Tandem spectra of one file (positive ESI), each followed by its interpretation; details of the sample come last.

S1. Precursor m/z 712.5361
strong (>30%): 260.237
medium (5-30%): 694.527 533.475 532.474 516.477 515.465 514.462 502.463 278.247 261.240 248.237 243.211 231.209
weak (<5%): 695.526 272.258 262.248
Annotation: A weak lead: HexCer 34:3;O3, C40H73NO9, [M+H]+. Estimated probability 0.60. Eluted at 9.6 min.
Peak formulas, by exact mass: 231.209 C17H27+ | 243.211 C18H27+ | 248.237 C17H30N+ | 260.237 C18H30N+ | 272.258 C16H34NO2+ | 278.247 C18H32NO+ | 502.463 C33H60NO2+ | 514.462 C34H60NO2+ (C6H14O7 lost) | 516.477 C34H62NO2+ (C6H12O7 lost) | 532.474 C34H62NO3+ (C6H12O6 lost) | 694.527 C40H72NO8+ (H2O lost)

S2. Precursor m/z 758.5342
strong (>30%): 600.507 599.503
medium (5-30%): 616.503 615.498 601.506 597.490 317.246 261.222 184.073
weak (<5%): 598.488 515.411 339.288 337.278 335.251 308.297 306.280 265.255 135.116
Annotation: Best ion formula, uncertain: C41H77NO9P+. Estimated probability 0.80. Eluted at 9.6 min.
Peak formulas, by exact mass: 184.073 C5H15NO4P+ | 261.222 C18H29O+ | 317.246 C21H33O2+ | 339.288 C21H39O3+ | 597.490 C39H65O4+ (C2H12NO5P lost) | 599.503 C39H67O4+ (C2H10NO5P lost) | 615.498 C39H67O5+ (C2H10NO4P lost) | 616.503 C35H71NO5P+ (C6H6O4 lost)

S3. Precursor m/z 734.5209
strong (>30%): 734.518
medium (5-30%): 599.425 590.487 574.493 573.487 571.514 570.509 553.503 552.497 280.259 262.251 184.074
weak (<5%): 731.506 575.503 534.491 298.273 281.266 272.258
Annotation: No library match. No formula scored well. Eluted at 9.6 min.

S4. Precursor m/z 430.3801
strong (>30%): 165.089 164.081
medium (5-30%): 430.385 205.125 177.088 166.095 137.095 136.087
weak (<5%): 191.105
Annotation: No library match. Formula candidates: C27H48N3O+ (81% of fragment height). Eluted at 9.7 min.

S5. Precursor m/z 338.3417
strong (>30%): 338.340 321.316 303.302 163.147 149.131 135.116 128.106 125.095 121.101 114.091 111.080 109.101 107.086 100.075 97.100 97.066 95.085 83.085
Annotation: C22H44NO+; most likely C22H43NO as [M+H]+. No structure assigned. Class: Fatty Acyls. Estimated probability 0.96. Eluted at 9.7 min.
Peak formulas, by exact mass: 83.085 C6H11+ | 95.085 C7H11+ | 97.066 C6H9O+ | 97.100 C7H13+ | 100.075 C5H10NO+ | 107.086 C8H11+ | 109.101 C8H13+ | 111.080 C7H11O+ | 114.091 C6H12NO+ | 121.101 C9H13+ | 125.095 C8H13O+ | 128.106 C7H14NO+ | 135.116 C10H15+ | 149.131 C11H17+ (C11H27NO lost) | 163.147 C12H19+ (C10H25NO lost) | 303.302 C22H39+ (H2O + NH3 lost) | 321.316 C22H41O+ (NH3 lost) | 338.340 C22H44NO+ (precursor)

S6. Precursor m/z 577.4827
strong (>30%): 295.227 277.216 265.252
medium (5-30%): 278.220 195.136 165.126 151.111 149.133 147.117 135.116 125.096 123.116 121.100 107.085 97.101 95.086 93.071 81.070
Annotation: Best ion formula, uncertain: C36H65O5+. Estimated probability 0.63. Eluted at 9.8 min.
Peak formulas, by exact mass: 81.070 C6H9+ | 95.086 C7H11+ | 97.101 C7H13+ | 107.085 C8H11+ | 121.100 C9H13+ | 123.116 C9H15+ | 125.096 C8H13O+ | 135.116 C10H15+ | 147.117 C11H15+ | 149.133 C11H17+ | 151.111 C10H15O+ | 165.126 C11H17O+ | 195.136 C12H19O2+ | 265.252 C18H33O+ | 277.216 C18H29O2+ | 295.227 C18H31O3+

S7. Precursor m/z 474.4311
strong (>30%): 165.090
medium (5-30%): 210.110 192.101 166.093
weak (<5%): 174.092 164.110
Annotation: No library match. Formula candidates: C31H56NO2+ (63% of fragment height). If right, neutral C31H55NO2, [M+H]+. Under C31H56NO2+: assigned ions: 192.101 C11H14NO2+, 174.092 C11H12NO+, 165.090 C10H13O2+. Eluted at 9.9 min.

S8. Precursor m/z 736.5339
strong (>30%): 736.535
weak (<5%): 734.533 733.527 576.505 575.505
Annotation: A weak lead: HexCer 34:2;O3, C40H75NO9, [M+Na]+. This ion alone may not settle the call. Estimated probability 0.92. Eluted at 9.9 min.
Peak formulas, by exact mass: 575.505 C37H67O4+ (C3H8NNaO5 lost)

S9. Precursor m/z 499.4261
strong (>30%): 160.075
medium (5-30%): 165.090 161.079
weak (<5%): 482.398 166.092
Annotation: Likely N-behenoyl-5-hydroxytryptamide, CCCCCCCCCCCCCCCCCCCCCC(=O)NCCc1c[nH]c2ccc(O)cc12 or a close isomer (C32H54N2O2, [M+H]+). Class: Indoles and derivatives. Estimated probability 0.87. Eluted at 10.0 min.
Ranked candidates for C32H54N2O2 [M+H]+: N-behenoyl-5-hydroxytryptamide, CCCCCCCCCCCCCCCCCCCCCC(=O)NCCc1c[nH]c2ccc(O)cc12 0.87 | none of these 0.13
Peak formulas, by exact mass: 160.075 C10H10NO+ | 165.090 C10H13O2+

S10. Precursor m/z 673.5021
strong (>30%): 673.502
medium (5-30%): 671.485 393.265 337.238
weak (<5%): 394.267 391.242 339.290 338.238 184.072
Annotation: Best ion formula, uncertain: C39H70NaO7+. Eluted at 10.0 min.

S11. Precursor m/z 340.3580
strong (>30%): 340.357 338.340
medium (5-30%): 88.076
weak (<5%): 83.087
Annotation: Best ion formula, uncertain: C22H46NO+. Eluted at 10.0 min.

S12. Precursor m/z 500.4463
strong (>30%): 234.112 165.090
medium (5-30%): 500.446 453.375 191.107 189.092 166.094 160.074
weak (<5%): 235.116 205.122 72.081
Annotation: Best ion formula, uncertain: C33H58NO2+. Estimated probability 0.79. Eluted at 10.1 min.
Peak formulas, by exact mass: 160.074 C10H10NO+ | 165.090 C10H13O2+ | 191.107 C12H15O2+ | 205.122 C13H17O2+ | 500.446 C33H58NO2+ (precursor)

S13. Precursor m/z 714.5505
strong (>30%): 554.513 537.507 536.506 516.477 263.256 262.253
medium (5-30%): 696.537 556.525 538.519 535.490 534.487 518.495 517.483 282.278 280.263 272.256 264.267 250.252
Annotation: A weak lead: HexCer 34:2;O3, C40H75NO9, [M+H]+. Estimated probability 0.53. Eluted at 10.1 min.
Peak formulas, by exact mass: 250.252 C17H32N+ | 262.253 C18H32N+ | 264.267 C18H34N+ | 272.256 C16H34NO2+ | 280.263 C18H34NO+ | 282.278 C18H36NO+ | 516.477 C34H62NO2+ (C6H14O7 lost) | 518.495 C34H64NO2+ (C6H12O7 lost) | 534.487 C34H64NO3+ (C6H12O6 lost) | 535.490 C38H63O+ (C2H13NO8 lost) | 536.506 C34H66NO3+ (C6H10O6 lost) | 538.519 C34H68NO3+ (C6H8O6 lost) | 554.513 C34H68NO4+ (C6H8O5 lost) | 556.525 C34H70NO4+ (C6H6O5 lost) | 696.537 C40H74NO8+ (H2O lost)

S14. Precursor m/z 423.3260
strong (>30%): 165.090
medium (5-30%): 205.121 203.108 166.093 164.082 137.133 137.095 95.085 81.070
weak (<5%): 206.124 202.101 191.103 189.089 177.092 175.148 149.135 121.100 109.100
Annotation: Best ion formula, uncertain: C29H43O2+. Class: Prenol lipids. Estimated probability 0.69. Eluted at 10.1 min.
Ranked candidates: Vatiquinone, CC(C)=CCCC(C)=CCCC(C)=CCCC(C)(O)CCC1=C(C)C(=O)C(C)=C(C)C1=O as [M+H-H2O]+ 0.07 | CC(C=CC1C(C)CCCC1(C)C)=CC=CC1(C)CCc2c(C)c(O)c(C)c(C)c2O1 as [M+H]+ 0.06 | CC(C)=CCCC(C)=CCCC(C)=CC=CC1(C)CCc2c(C)c(O)c(C)c(C)c2O1 as [M+H]+ (in silico) 0.04 | none of these 0.83
Peak formulas, by exact mass: 81.070 C6H9+ | 95.085 C7H11+ | 121.100 C9H13+ | 137.095 C9H13O+ | 165.090 C10H13O2+ | 189.089 C12H13O2+ | 205.121 C13H17O2+

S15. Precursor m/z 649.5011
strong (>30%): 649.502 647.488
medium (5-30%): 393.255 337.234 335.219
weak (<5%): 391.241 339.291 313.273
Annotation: Best ion formula, uncertain: C37H70NaO7+. Eluted at 10.3 min.

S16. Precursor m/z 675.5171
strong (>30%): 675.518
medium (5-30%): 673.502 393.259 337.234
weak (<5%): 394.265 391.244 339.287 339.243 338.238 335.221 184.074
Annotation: The ion is C39H72NaO7+. Eluted at 10.4 min.

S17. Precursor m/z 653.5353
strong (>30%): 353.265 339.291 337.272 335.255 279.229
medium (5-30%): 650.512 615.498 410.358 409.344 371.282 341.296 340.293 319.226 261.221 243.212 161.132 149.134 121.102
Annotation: Best ion formula, uncertain: C39H73O7+. Estimated probability 0.78. Eluted at 10.4 min.
Peak formulas, by exact mass: 161.132 C12H17+ | 261.221 C18H29O+ | 279.229 C18H31O2+ | 319.226 C20H31O3+ | 335.255 C21H35O3+ | 337.272 C21H37O3+ | 339.291 C21H39O3+ | 353.265 C21H37O4+

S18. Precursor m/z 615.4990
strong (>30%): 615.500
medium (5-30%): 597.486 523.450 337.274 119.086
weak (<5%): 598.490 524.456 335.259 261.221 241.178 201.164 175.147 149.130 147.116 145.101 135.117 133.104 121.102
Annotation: C39H67O5+; most likely C39H66O5 as [M+H]+. No structure assigned. Estimated probability 0.77. Eluted at 10.4 min.
Peak formulas, by exact mass: 119.086 C9H11+ | 135.117 C10H15+ | 145.101 C11H13+ | 147.116 C11H15+ | 175.147 C13H19+ | 201.164 C15H21+ | 241.178 C14H25O3+ | 261.221 C18H29O+ | 335.259 C21H35O3+ | 337.274 C21H37O3+ | 523.450 C36H59O2+ (C3H8O3 lost) | 597.486 C39H65O4+ (H2O lost) | 615.500 C39H67O5+ (precursor)

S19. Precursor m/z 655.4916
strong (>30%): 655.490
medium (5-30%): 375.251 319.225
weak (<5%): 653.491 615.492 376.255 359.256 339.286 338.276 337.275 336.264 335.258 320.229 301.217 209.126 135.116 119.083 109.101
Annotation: Best ion formula, uncertain: C39H68NaO6+. This ion alone may not settle the call. Estimated probability 0.69. Eluted at 10.4 min.
Peak formulas, by exact mass: 109.101 C8H13+ | 135.116 C10H15+ | 301.217 C20H29O2+ | 335.258 C21H35O3+ | 337.275 C21H37O3+ | 655.490 C39H68NaO6+ (precursor)

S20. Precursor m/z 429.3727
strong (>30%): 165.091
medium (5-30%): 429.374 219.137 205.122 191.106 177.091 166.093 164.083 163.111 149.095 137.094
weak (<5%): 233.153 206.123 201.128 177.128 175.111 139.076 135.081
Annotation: C29H49O2+; most likely C29H48O2 as [M+H]+. No structure assigned. Estimated probability 0.74. Eluted at 10.6 min.
Ranked candidates for C29H48O2 [M+H]+: C=C(C)CCCC(C)CCCC(C)CCCC1(C)CCc2c(C)c(O)c(C)c(C)c2O1 0.30 | C=C(C)C(CCC(C)CCCC(C)C)CCC1(C)CCc2c(C)c(O)c(C)c(C)c2O1 0.03 | none of these 0.67
Peak formulas, by exact mass: 135.081 C9H11O+ | 137.094 C9H13O+ | 149.095 C10H13O+ | 163.111 C11H15O+ | 165.091 C10H13O2+ | 175.111 C12H15O+ | 177.091 C11H13O2+ | 191.106 C12H15O2+ | 205.122 C13H17O2+ | 219.137 C14H19O2+ | 233.153 C15H21O2+ (C14H28 lost) | 429.374 C29H49O2+ (precursor)

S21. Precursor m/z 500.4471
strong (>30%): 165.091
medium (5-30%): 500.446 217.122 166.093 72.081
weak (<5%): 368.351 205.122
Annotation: Best ion formula, uncertain: C33H58NO2+. Estimated probability 0.79. Eluted at 10.6 min.
Peak formulas, by exact mass: 72.081 C4H10N+ | 165.091 C10H13O2+ | 205.122 C13H17O2+ | 217.122 C14H17O2+ | 500.446 C33H58NO2+ (precursor)

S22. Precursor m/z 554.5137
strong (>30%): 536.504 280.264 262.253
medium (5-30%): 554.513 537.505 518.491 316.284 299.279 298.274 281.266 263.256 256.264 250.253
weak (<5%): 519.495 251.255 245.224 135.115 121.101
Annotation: A weak lead: Cer 34:1;O3, C34H67NO4, [M+H]+. Estimated probability 0.61. Eluted at 10.6 min.
Peak formulas, by exact mass: 245.224 C18H29+ | 250.253 C17H32N+ | 256.264 C16H34NO+ | 262.253 C18H32N+ | 280.264 C18H34NO+ | 298.274 C18H36NO2+ | 316.284 C18H38NO3+ | 518.491 C34H64NO2+ (2 H2O lost) | 536.504 C34H66NO3+ (H2O lost) | 554.513 C34H68NO4+ (precursor)

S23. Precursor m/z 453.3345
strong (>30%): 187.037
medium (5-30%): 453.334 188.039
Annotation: Best ion formula, uncertain: C28H46NaO3+. This ion alone may not settle the call. Estimated probability 0.69. Eluted at 10.7 min.
Peak formulas, by exact mass: 187.037 C9H8NaO3+ | 453.334 C28H46NaO3+ (precursor)

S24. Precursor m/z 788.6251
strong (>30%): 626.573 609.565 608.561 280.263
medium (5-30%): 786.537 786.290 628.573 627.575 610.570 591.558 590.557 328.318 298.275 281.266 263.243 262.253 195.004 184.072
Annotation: A weak lead: HexCer 38:1;O4, C44H85NO10, [M+H]+. Estimated probability 0.62. Eluted at 10.7 min.
Peak formulas, by exact mass: 262.253 C18H32N+ | 280.263 C18H34NO+ | 298.275 C18H36NO2+ | 328.318 C20H42NO2+ | 608.561 C38H74NO4+ (C6H12O6 lost) | 626.573 C38H76NO5+ (C6H10O5 lost)

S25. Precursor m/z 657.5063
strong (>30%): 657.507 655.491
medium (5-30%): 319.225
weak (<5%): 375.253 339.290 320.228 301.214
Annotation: The ion is C39H70NaO6+. Eluted at 10.8 min.

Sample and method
Source given for the study: food metagenome
Mass spectrometer: maXis
Preparation in this study: Ethanol extraction of food samples; C18 reversed-phase UHPLC on a Bruker maXis Impact, positive-mode LC-MS/MS.
Extract: ethanol
Material: Honey almond butter
Method: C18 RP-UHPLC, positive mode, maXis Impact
Food group: Almond_butter
Dataset: GFOP - Food - Plate15 grain
